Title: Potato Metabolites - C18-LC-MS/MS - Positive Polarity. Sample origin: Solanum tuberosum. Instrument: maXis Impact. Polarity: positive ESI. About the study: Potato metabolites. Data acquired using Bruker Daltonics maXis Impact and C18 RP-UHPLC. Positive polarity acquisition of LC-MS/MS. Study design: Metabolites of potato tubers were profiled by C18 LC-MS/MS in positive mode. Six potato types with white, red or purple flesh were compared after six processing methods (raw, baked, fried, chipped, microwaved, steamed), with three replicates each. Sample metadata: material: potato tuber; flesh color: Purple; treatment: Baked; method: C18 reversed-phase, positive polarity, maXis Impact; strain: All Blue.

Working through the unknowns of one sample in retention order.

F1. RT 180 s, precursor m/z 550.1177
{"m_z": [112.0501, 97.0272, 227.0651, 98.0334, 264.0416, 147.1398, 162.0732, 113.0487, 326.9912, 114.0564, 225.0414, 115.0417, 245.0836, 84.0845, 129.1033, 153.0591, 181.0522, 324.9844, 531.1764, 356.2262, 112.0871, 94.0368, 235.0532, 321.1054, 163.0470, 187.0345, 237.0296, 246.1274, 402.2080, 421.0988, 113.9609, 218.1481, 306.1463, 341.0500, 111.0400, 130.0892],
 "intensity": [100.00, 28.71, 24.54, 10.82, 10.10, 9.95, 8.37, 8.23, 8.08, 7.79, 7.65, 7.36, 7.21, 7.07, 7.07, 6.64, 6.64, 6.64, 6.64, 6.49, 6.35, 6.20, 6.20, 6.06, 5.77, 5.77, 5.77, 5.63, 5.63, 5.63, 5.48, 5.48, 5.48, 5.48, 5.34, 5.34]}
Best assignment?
Tentative composition C18H25N5O13P+.
Structure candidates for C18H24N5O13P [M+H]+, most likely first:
  Nc1ccn(C2OC(CO)C(OP(=O)(O)OCC3OC(n4ccc(=O)[nH]c4=O)C(O)C3O)C2O)c(=O)n1 (32%)
  Nc1ccn(C2OC(COP(=O)(O)OC3C(CO)OC(n4ccc(=O)[nH]c4=O)C3O)C(O)C2O)c(=O)n1 (12%)
  Nc1ccn(C2OC(COP(=O)(O)OC3C(O)C(CO)OC3n3ccc(=O)[nH]c3=O)C(O)C2O)c(=O)n1 (4%)
  not listed (52%)
Peak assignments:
  227.0651 = C9H11N2O5+
  218.1481 = C9H20N3O3+
  187.0345 = C6H7N2O5+
  112.0871 = C5H10N3+
  112.0501 = C4H6N3O+

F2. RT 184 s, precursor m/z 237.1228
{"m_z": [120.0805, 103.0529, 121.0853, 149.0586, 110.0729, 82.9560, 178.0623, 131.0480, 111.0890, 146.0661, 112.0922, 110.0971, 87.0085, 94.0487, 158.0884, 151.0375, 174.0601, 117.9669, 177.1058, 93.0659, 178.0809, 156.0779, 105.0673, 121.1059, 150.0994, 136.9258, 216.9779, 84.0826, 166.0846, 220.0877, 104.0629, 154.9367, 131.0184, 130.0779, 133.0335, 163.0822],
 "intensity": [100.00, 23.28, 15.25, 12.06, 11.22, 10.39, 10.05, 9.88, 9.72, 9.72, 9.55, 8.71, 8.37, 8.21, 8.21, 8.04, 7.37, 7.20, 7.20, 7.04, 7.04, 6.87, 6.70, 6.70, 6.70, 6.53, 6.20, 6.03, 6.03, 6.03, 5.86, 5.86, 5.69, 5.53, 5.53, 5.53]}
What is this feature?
Likely formula C12H16N2O3 ([M+H]+, ion C12H17N2O3+). Likely class: Carboxylic acids and derivatives.
Structure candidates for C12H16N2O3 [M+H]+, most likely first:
  beta-Ala-Phe, NCCC(=O)NC(Cc1ccccc1)C(=O)O (15%)
  2-(ethylcarbamoylamino)-3-phenylpropanoic acid, CCNC(=O)NC(Cc1ccccc1)C(=O)O (4%)
  not listed (81%)
Peak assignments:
  151.0375 = C8H7O3+ (loss of C4H10N2)
  149.0586 = C9H9O2+ (loss of C3H8N2O)
  131.0480 = C9H7O+
  110.0971 = C7H12N+
  103.0529 = C8H7+
  94.0487 = C2H8NO3+
  93.0659 = C2H9N2O2+
  87.0085 = C3H3O3+

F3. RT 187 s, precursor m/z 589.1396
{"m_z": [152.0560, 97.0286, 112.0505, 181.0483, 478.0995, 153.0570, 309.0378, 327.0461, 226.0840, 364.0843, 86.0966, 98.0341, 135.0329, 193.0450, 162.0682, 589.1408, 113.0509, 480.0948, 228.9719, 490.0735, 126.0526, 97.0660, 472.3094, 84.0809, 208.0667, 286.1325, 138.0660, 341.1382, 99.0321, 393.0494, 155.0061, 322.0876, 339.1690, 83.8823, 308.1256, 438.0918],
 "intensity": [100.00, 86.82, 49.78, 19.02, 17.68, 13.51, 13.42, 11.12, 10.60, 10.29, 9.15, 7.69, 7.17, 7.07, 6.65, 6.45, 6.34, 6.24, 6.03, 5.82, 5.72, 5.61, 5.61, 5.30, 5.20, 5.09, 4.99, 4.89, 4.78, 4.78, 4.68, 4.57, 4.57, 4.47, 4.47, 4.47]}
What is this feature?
[M+H]+ of C19H25N8O12P; a weak lead is Nc1ccn(C2OC(COP(=O)(O)OC3C(CO)OC(n4cnc5c(=O)[nH]c(N)nc54)C3O)C(O)C2O)c(=O)n1 or something close to it.
Structure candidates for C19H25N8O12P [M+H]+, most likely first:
  Nc1ccn(C2OC(COP(=O)(O)OC3C(CO)OC(n4cnc5c(=O)[nH]c(N)nc54)C3O)C(O)C2O)c(=O)n1 (14%)
  N=c1ccn(C2OC(CO)C(O)C2OP(=O)(O)OCC2OC(n3cnc4c(O)nc(=N)[nH]c43)C(O)C2O)c(O)n1 (12%)
  Nc1ccn(C2OC(CO)C(OP(=O)(O)OCC3OC(n4cnc5c(=O)[nH]c(N)nc54)C(O)C3O)C2O)c(=O)n1 (6%)
  not listed (68%)
Peak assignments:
  589.1408 = precursor
  490.0735 = C14H17N7O11P+ (loss of C5H9NO)
  480.0948 = C18H19N5O9P+
  193.0450 = C5H9N2O6+
  138.0660 = C6H8N3O+
  112.0505 = C4H6N3O+
  97.0660 = C6H9O+
  97.0286 = C5H5O2+
  86.0966 = C5H12N+
  84.0809 = C5H10N+

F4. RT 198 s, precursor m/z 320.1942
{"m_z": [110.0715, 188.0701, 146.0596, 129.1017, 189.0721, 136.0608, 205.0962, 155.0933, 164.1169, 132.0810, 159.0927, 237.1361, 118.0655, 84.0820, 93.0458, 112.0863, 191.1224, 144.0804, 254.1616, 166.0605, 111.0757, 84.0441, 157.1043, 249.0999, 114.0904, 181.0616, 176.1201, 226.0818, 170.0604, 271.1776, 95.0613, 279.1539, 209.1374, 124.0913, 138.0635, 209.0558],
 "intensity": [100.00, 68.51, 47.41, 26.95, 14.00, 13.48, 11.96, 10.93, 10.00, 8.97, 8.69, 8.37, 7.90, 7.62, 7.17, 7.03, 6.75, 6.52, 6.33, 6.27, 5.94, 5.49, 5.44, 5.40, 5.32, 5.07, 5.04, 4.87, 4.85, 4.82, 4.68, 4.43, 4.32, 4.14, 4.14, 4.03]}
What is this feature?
Low-mass fragments fit 118.0655 C8H8N+, 84.0820 C5H10N+, 84.0441 C4H6NO+.

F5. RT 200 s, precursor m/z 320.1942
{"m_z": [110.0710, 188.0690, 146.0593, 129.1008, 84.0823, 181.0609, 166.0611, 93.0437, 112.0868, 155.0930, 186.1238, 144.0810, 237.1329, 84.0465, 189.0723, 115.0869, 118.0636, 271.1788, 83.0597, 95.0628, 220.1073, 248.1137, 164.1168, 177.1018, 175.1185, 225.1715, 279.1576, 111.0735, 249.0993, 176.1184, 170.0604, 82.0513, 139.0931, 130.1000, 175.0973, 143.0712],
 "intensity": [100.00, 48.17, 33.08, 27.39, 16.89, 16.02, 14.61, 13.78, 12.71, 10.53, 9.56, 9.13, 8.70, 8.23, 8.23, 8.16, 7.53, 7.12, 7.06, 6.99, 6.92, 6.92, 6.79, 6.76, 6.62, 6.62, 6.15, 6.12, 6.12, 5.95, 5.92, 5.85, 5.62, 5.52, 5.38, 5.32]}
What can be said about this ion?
Low-mass fragments fit 144.0810 C10H10N+, 115.0869 C5H11N2O+.

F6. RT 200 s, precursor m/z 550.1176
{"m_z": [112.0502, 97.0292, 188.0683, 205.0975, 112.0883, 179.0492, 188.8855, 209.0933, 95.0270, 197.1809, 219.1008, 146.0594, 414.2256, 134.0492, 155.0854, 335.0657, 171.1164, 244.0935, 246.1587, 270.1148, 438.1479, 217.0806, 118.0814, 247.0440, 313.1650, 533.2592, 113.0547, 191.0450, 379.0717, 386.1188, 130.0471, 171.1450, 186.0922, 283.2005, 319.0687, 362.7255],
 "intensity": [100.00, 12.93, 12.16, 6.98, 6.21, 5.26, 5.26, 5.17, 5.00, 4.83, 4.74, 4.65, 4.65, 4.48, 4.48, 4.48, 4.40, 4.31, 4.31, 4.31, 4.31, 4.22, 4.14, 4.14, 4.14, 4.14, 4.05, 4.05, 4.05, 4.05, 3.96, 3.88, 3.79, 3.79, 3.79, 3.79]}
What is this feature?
[M+H]+ of C18H24N5O13P; a weak lead is Nc1ccn(C2OC(COP(=O)(O)OC3C(O)C(CO)OC3n3ccc(=O)[nH]c3=O)C(O)C2O)c(=O)n1 or something close to it. Likely class: Pyrimidine nucleotides. A better scan would help confirm this.
Structure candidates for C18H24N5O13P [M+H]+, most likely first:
  Nc1ccn(C2OC(CO)C(OP(=O)(O)OCC3OC(n4ccc(=O)[nH]c4=O)C(O)C3O)C2O)c(=O)n1 (30%)
  Nc1ccn(C2OC(COP(=O)(O)OC3C(CO)OC(n4ccc(=O)[nH]c4=O)C3O)C(O)C2O)c(=O)n1 (26%)
  Nc1ccn(C2OC(COP(=O)(O)OC3C(O)C(CO)OC3n3ccc(=O)[nH]c3=O)C(O)C2O)c(=O)n1 (4%)
  not listed (40%)
Peak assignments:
  246.1587 = C14H20N3O+
  171.1164 = C13H15+
  155.0854 = C12H11+
  112.0502 = C4H6N3O+
  97.0292 = C5H5O2+

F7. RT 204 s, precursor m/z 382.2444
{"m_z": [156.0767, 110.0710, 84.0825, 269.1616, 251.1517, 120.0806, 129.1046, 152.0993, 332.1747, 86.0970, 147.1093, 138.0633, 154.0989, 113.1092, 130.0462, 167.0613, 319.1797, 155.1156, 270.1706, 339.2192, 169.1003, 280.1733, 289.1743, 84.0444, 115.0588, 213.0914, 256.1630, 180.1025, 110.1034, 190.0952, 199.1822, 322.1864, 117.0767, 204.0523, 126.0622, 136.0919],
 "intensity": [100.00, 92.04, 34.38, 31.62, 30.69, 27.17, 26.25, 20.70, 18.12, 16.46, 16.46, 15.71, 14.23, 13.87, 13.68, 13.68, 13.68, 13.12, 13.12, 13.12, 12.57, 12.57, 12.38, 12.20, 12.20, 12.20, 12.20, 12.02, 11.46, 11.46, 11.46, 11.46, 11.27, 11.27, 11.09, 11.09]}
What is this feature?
Tentative composition C18H32N5O4+.
Structure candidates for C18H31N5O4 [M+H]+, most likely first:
  CC(C)CC(N)C(=O)NC(CC(C)C)C(=O)NC(Cc1cnc[nH]1)C(=O)O (14%)
  CCC(C)C(N)C(=O)NC(C(=O)NC(Cc1cnc[nH]1)C(=O)O)C(C)CC (9%)
  CC(C)CC(N)C(=O)NC(Cc1cnc[nH]1)C(=O)NC(CC(C)C)C(=O)O (9%)
  CCC(C)C(NC(=O)C(N)CC(C)C)C(=O)NC(Cc1cnc[nH]1)C(=O)O (8%)
  CC(C)CC(NC(=O)C(CC(C)C)NC(=O)C(N)Cc1cnc[nH]1)C(=O)O (7%)
  not listed (53%)
Peak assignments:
  322.1864 = C15H24N5O3+ (loss of C3H8O)
  269.1616 = C12H21N4O3+
  204.0523 = C8H6N5O2+
  180.1025 = C10H14NO2+
  169.1003 = C13H13+
  167.0613 = C11H7N2+
  156.0767 = C6H10N3O2+
  110.0710 = C5H8N3+
  86.0970 = C5H12N+
  84.0444 = C4H6NO+

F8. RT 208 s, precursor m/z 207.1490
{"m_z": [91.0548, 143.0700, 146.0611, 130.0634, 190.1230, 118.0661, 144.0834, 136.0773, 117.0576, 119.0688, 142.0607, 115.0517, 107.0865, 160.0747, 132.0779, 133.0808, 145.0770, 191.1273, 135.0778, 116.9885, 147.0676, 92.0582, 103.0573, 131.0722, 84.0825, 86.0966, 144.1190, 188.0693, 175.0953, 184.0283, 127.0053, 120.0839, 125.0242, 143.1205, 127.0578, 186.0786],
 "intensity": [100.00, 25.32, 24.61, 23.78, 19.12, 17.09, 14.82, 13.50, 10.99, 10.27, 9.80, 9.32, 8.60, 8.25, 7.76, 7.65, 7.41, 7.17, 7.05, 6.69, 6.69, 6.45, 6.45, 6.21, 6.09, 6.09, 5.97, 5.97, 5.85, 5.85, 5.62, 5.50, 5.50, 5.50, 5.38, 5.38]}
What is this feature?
Likely formula C12H18N2O ([M+H]+, ion C12H19N2O+). Likely class: Benzene and substituted derivatives. A better scan would help confirm this.
Structure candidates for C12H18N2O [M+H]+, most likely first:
  N-(4-aminobutyl)-2-phenylacetamide, NCCCCNC(=O)Cc1ccccc1 (in silico) (19%)
  not listed (81%)
Peak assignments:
  190.1230 = C12H16NO+ (loss of NH3)
  145.0770 = C9H9N2+ (loss of C3H10O)
  118.0661 = C8H8N+ (loss of C4H11NO)
  107.0865 = C8H11+
  91.0548 = C7H7+
  86.0966 = C5H12N+

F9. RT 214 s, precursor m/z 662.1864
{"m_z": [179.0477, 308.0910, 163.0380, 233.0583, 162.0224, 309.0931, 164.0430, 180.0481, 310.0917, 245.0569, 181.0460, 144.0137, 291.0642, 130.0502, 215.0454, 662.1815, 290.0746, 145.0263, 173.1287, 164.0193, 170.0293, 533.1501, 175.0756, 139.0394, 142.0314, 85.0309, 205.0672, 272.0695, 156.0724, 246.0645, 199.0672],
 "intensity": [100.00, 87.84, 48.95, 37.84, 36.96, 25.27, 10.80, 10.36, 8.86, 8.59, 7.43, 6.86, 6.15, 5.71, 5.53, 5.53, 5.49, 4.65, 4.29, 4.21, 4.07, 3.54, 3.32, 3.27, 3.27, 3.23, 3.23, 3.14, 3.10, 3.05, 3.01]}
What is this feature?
Likely formula C26H35N3O15S ([M+H]+, ion C26H36N3O15S+). Likely class: Carboxylic acids and derivatives.
Peak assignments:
  662.1815 = precursor
  215.0454 = C11H7N2O3+
  181.0460 = C4H9N2O6+
  173.1287 = C8H17N2O2+
  170.0293 = C3H8NO7+
  164.0193 = C4H6NO6+
  163.0380 = C9H7O3+
  162.0224 = C5H8NO3S+
  144.0137 = CH6NO7+
  130.0502 = C5H8NO3+

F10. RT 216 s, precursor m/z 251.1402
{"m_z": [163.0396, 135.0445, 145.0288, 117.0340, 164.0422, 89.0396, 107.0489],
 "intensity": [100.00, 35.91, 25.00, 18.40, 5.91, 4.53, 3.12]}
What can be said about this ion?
Likely Caffeoyl putrescin, NCCCCNC(=O)C=Cc1ccc(O)c(O)c1 (C13H18N2O3, [M+H]+). Likely class: Cinnamic acids and derivatives.
Structure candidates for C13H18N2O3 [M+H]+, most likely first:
  Caffeoyl putrescin, NCCCCNC(=O)C=Cc1ccc(O)c(O)c1 (88%)
  not listed (12%)
Peak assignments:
  163.0396 = C9H7O3+ caffeoyl acylium
  135.0445 = C8H7O2+
  117.0340 = C8H5O+
  89.0396 = C7H5+

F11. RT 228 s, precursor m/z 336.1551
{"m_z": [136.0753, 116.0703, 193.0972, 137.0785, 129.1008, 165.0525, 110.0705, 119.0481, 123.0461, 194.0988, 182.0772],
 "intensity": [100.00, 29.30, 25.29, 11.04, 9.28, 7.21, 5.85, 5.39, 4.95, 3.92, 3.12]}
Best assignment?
[M+H]+ of C16H21N3O5; a weak lead is Gly-Tyr-Pro, NCC(=O)NC(Cc1ccc(O)cc1)C(=O)N1CCCC1C(=O)O or something close to it. Likely class: Carboxylic acids and derivatives.
Structure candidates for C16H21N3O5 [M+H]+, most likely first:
  Gly-Tyr-Pro, NCC(=O)NC(Cc1ccc(O)cc1)C(=O)N1CCCC1C(=O)O (43%)
  Tyr-Gly-Pro, NC(Cc1ccc(O)cc1)C(=O)NCC(=O)N1CCCC1C(=O)O (5%)
  not listed (52%)
Peak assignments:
  193.0972 = C10H13N2O2+
  136.0753 = C8H10NO+
  119.0481 = C8H7O+
  116.0703 = C5H10NO2+
  110.0705 = C5H8N3+

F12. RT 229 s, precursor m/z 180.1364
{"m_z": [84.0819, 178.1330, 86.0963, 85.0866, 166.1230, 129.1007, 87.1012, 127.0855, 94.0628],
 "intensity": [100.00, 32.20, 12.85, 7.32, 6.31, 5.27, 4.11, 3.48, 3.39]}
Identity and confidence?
Tentative composition C11H18NO+. This spectrum alone may not be enough to confirm it.
Peak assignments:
  166.1230 = C10H16NO+ (loss of CH2)
  86.0963 = C5H12N+ (loss of C6H6O)
  84.0819 = C5H10N+ (loss of C6H8O)

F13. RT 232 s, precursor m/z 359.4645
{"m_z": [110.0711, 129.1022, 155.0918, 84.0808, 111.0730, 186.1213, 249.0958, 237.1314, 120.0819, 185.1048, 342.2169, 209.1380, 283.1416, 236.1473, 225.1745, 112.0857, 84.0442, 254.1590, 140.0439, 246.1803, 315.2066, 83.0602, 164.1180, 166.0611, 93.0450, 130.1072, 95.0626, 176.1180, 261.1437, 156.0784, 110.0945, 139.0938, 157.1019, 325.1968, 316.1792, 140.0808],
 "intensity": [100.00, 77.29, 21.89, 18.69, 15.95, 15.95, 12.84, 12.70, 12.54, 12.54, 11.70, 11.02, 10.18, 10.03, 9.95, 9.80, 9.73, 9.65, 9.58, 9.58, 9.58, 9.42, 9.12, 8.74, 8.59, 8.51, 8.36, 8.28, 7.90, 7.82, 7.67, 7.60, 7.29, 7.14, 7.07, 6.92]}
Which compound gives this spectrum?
Low-mass fragments fit 157.1019 C12H13+, 84.0808 C5H10N+, 84.0442 C4H6NO+, 83.0602 C4H7N2+.

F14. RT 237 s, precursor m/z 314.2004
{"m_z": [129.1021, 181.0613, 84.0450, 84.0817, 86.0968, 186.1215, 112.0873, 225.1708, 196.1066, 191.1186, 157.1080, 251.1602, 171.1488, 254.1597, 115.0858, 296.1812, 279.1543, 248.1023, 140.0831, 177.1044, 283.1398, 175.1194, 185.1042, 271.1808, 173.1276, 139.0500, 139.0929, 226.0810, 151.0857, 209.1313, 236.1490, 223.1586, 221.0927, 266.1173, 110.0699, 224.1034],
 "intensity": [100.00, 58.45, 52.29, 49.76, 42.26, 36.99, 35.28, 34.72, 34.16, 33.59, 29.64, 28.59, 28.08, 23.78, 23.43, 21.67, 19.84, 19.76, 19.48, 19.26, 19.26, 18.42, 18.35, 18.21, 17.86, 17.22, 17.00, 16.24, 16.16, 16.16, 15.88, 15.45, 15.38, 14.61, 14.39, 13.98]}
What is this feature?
Low-mass fragments fit 115.0858 C5H11N2O+, 86.0968 C5H12N+, 84.0817 C5H10N+, 84.0450 C4H6NO+.

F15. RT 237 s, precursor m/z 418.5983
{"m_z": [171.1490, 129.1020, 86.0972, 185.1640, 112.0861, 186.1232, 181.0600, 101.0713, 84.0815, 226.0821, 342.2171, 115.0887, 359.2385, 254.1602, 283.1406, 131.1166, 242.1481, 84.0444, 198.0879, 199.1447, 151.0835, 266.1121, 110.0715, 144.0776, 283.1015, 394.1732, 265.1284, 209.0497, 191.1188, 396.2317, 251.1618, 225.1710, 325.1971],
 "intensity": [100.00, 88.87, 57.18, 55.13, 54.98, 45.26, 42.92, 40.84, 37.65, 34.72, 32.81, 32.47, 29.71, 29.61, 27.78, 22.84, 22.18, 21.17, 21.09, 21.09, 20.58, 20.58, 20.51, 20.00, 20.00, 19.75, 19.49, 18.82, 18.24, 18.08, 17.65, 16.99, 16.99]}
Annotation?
Low-mass fragments fit 101.0713 C4H9N2O+, 86.0972 C5H12N+, 84.0815 C5H10N+, 84.0444 C4H6NO+.
